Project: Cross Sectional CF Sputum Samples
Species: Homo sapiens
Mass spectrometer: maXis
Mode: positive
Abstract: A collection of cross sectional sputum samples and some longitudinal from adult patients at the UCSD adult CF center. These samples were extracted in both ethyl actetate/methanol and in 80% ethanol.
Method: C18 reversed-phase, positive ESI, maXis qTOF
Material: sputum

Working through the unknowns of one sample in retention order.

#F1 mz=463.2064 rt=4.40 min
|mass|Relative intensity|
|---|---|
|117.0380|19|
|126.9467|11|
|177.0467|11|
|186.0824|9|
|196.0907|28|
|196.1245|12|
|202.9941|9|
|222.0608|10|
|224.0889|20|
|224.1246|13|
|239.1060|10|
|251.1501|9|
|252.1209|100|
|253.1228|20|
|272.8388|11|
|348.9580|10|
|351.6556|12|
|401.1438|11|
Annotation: Unknown.

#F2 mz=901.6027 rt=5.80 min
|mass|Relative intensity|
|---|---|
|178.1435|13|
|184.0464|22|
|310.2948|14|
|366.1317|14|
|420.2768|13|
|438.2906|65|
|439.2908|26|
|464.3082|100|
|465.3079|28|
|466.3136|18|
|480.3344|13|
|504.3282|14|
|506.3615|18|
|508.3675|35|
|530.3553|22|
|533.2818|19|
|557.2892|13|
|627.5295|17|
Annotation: Unknown.

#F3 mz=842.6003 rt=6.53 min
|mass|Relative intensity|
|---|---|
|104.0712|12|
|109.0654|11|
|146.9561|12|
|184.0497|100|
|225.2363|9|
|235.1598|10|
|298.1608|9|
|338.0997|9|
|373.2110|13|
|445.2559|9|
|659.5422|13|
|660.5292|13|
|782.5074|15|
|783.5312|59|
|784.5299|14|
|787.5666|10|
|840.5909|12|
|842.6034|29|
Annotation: Neutral losses: C3H9N to 783.5312. Fragments with one fitting formula: 109.0654 C7H9O+, 104.0712 C4H10NO2+.

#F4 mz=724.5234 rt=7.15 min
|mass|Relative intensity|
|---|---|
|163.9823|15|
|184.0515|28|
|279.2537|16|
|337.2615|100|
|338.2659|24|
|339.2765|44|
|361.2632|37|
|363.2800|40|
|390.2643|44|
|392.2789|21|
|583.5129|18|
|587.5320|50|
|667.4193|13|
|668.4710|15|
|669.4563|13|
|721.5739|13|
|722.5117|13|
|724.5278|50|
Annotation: Tentative formulas, best first: C39H76NNaO7P+ (score 0.12, explains 85%).

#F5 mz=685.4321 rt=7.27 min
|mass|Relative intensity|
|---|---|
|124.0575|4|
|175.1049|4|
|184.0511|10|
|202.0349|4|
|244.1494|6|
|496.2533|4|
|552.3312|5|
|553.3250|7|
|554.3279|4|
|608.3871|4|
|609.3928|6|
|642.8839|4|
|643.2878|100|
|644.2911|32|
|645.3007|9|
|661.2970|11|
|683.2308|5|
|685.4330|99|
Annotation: Ion formula C42H63NaO4P+; adduct and structure open. Another ion of the same compound would help confirm this. Much of the strong signal is not assigned to this ion.

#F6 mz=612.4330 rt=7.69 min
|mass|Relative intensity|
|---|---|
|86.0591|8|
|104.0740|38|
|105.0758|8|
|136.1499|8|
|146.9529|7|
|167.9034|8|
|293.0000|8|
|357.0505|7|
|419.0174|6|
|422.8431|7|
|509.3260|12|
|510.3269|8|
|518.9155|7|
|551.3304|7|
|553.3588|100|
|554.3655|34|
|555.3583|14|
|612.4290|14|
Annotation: Neutral losses: C3H9N to 553.3588. Fragments with one fitting formula: 86.0591 C4H8NO+.
